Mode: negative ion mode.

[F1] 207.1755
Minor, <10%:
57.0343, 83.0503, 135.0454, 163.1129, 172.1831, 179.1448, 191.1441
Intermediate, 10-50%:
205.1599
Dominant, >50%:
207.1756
C14H23O-; most likely C14H24O as [M-H]-. No structure assigned. CE 27.5.

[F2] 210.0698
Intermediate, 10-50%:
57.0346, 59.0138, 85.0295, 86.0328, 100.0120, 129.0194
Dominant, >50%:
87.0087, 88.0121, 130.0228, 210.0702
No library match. No confident formula. Small ions: 57.0346 C3H5O-. CE 27.5.

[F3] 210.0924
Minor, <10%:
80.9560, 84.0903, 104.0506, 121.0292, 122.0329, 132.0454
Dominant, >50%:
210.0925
C14H12NO-; most likely C14H13NO as [M-H]-. No structure assigned. CE 27.5.

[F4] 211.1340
Minor, <10%:
70.0545, 83.0508 [C5H7O-], 86.8999, 155.1082 [C9H15O2- (C3H4O lost)], 167.1437 [C11H19O- (CO2 lost)], 193.1234 [C12H17O2- (H2O lost)]
Intermediate, 10-50%:
183.1390 [C11H19O2- (CO lost)]
Dominant, >50%:
211.1341 [C12H19O3- (precursor)]
Probably FA 12:2;O, C12H20O3, as [M-H]-. CE 27.5.

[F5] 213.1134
Minor, <10%:
57.0345, 59.0138 [C2H3O2-], 95.0499 [C6H7O-], 149.0974 [C10H13O- (CH2O2 + H2O lost)]
Intermediate, 10-50%:
83.0502 [C5H7O-], 97.0659 [C6H9O-], 169.1233 [C10H17O2- (CO2 lost)]
Dominant, >50%:
151.1128 [C10H15O- (CH2O3 lost)], 195.1027 [C11H15O3- (H2O lost)], 213.1134 [C11H17O4- (precursor)]
A weak lead: FA 11:2;O2, C11H18O4, [M-H]-. CE 27.5.

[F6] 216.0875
Minor, <10%:
71.0139, 72.9932 [C2HO3-]
Intermediate, 10-50%:
100.0040 [C3H2NO3-]
Dominant, >50%:
73.0294 [C3H5O2-], 189.0769 [C8H13O5- (HCN lost)]
C9H14NO5-; most likely C9H15NO5 as [M-H]-. No structure assigned. CE 27.5.

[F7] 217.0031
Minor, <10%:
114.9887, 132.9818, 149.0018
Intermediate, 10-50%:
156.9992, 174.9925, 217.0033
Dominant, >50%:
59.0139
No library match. No confident formula. Neutral losses: C2H2O to 174.9925. Small ions: 59.0139 C2H3O2-. CE 27.5.

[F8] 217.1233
Minor, <10%:
57.0344 [C3H5O-], 123.0815 [C8H11O- (C6H6O lost)], 175.1126 [C12H15O- (C2H2O lost)], 201.0925 [C13H13O2- (CH4 lost)]
Intermediate, 10-50%:
184.0892 [C13H12O-•], 189.1285 [C13H17O- (CO lost)], 199.1129 [C14H15O- (H2O lost)], 202.1006 [C13H14O2-•], 215.1080
Dominant, >50%:
217.1233 [C14H17O2- (precursor)]
Ion formula C14H17O2-; adduct and structure open. CE 27.5.

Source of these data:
Study organism: Taxus wallichiana var. chinensis
MS platform: Q Exactive
Project: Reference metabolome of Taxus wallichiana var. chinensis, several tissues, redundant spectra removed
